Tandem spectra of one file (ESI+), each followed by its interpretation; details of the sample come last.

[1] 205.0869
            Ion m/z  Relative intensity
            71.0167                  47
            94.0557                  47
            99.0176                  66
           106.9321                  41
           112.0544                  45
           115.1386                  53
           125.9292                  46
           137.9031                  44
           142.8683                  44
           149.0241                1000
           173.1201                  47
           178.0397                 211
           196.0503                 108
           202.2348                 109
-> Ion formula probably C12H13O3+. Retention 1457 s.

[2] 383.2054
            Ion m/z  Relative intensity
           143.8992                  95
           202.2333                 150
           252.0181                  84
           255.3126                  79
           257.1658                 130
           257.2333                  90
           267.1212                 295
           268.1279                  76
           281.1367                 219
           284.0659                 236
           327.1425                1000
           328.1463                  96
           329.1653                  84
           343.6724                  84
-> Assigned ions: 327.1425 C14H24NaO7+, 267.1212 C12H20NaO5+. [M+Na]+ of C18H32O7; best candidate, uncertain: Tributyl citrate, CCCCOC(=O)CC(O)(CC(=O)OCCCC)C(=O)OCCCC. Class: Carboxylic acids and derivatives. Retention 1475 s.
Ranked candidates for C18H32O7 [M+Na]+: 0.61 Tributyl citrate, CCCCOC(=O)CC(O)(CC(=O)OCCCC)C(=O)OCCCC | 0.07 C#CCOCCOCCOCCOCCOCCC(=O)OC(C)(C)C | 0.04 tris(2-methylpropyl) 2-hydroxypropane-1,2,3-tricarboxylate, CC(C)COC(=O)CC(O)(CC(=O)OCC(C)C)C(=O)OCC(C)C | 0.04 tributan-2-yl 2-hydroxypropane-1,2,3-tricarboxylate, CCC(C)OC(=O)CC(O)(CC(=O)OC(C)CC)C(=O)OC(C)CC | 0.24 not listed

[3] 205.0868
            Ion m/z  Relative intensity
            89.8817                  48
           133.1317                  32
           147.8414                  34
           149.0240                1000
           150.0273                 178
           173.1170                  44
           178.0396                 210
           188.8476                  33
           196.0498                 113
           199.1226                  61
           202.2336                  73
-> Ion formula C12H13O3+; adduct and structure open. This scan alone may not settle the call. Retention 1479 s.

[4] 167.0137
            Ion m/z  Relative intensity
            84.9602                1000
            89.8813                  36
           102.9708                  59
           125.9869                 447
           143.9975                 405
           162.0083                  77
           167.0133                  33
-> Reads as inorganic or metal-containing ion. Retention 1510 s.

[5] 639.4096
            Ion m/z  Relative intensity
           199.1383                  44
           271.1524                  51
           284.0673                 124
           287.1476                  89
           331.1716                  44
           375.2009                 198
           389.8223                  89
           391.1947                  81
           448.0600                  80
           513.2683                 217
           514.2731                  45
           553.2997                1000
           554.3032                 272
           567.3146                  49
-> Ion formula probably C33H60NaO10+. Retention 1512 s.

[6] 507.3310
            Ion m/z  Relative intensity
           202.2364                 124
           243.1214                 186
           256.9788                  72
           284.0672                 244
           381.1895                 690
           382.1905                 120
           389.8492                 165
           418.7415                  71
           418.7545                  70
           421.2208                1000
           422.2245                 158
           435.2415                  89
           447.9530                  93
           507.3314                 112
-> Ion formula probably C27H48NaO7+. Retention 1531 s.

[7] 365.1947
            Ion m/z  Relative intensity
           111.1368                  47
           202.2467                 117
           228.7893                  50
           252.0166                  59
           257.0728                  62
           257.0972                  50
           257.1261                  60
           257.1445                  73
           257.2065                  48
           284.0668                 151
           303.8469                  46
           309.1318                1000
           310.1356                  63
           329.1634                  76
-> C18H30NaO6+; most likely C18H30O6 as [M+Na]+. No structure assigned. This scan alone may not settle the call. Retention 1606 s.
Ranked candidates for C18H30O6 [M+Na]+: 0.26 tributyl (Z)-prop-1-ene-1,2,3-tricarboxylate, CCCCOC(=O)C=C(CC(=O)OCCCC)C(=O)OCCCC | 0.06 tris(2-methylpropyl) (E)-prop-1-ene-1,2,3-tricarboxylate, CC(C)COC(=O)C=C(CC(=O)OCC(C)C)C(=O)OCC(C)C | 0.06 tributyl cyclopropane-1,2,3-tricarboxylate, CCCCOC(=O)C1C(C(=O)OCCCC)C1C(=O)OCCCC | 0.03 tris(2-methylpropyl) cyclopropane-1,2,3-tricarboxylate, CC(C)COC(=O)C1C(C(=O)OCC(C)C)C1C(=O)OCC(C)C | 0.59 not listed

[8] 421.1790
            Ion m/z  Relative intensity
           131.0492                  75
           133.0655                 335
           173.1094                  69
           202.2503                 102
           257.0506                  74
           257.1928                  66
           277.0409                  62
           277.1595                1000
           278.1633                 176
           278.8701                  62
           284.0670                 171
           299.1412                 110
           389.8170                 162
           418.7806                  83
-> Fragment formulas: 299.1412 C20H20NaO+, 277.1595 C20H21O+, 133.0655 C9H9O+. Ion formula probably C27H26NaO3+. Retention 1654 s.

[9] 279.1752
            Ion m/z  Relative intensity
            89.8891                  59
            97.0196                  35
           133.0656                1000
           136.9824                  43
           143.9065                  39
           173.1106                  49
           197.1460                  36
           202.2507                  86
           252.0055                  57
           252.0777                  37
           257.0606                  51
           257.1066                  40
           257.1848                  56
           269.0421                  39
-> Ion formula probably C20H23O+. This scan alone may not settle the call. Retention 1712 s.

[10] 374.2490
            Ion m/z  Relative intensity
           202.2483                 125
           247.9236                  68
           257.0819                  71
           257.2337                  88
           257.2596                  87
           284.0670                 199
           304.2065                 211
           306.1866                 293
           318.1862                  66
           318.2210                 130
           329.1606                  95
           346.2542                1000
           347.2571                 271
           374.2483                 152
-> Ion formula probably C26H32NO+. Retention 1733 s.

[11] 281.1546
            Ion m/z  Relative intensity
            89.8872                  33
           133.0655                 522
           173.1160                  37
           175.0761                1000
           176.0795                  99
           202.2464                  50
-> Formula candidates: C19H21O2+, score 0.81. Retention 1777 s.

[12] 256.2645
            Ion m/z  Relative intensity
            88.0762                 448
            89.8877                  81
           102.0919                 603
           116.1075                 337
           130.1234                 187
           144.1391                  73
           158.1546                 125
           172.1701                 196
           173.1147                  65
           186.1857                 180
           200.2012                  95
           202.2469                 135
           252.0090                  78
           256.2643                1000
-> Tentatively amylamine-C11:0, CCCCCCCCCCC(=O)NCCCCC or a related isomer (C16H33NO, [M+H]+). Class: Fatty Acyls. Retention 1785 s.

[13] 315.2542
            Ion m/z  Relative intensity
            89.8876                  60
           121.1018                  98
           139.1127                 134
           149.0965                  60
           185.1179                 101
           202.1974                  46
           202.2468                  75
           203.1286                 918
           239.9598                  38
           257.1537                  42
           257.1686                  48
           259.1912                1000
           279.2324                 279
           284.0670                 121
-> Main product ions: 259.1912 C14H27O4+, 203.1286 C10H19O4+. Likely Dibutyl sebacate, CCCCOC(=O)CCCCCCCCC(=O)OCCCC (C18H34O4, [M+H]+). Class: Fatty Acyls. Retention 1790 s.
Ranked candidates for C18H34O4 [M+H]+: 0.83 Dibutyl sebacate, CCCCOC(=O)CCCCCCCCC(=O)OCCCC | 0.17 not listed

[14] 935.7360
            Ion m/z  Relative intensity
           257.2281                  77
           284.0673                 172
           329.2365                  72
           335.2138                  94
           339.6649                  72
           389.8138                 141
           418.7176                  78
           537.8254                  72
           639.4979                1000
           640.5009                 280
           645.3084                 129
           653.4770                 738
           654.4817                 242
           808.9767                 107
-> C57H100NaO8+; most likely C57H100O8 as [M+Na]+. No structure assigned. Retention 1936 s.

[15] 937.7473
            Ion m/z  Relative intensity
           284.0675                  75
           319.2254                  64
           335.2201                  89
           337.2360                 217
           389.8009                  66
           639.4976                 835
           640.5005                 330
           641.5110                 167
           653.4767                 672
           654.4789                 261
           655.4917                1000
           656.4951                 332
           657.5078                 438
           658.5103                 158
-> Ion formula probably C57H102NaO8+. Retention 1944 s.

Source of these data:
Source: Pseudonocardia
Study design: Actinobacteria isolated from ancient polar environments were cultured and their extracts profiled by LC-MS to assess specialized metabolite potential. Each isolate has two runs, and the study compares metabolite profiles across isolates and taxa.
Strain: KRD185
Dataset: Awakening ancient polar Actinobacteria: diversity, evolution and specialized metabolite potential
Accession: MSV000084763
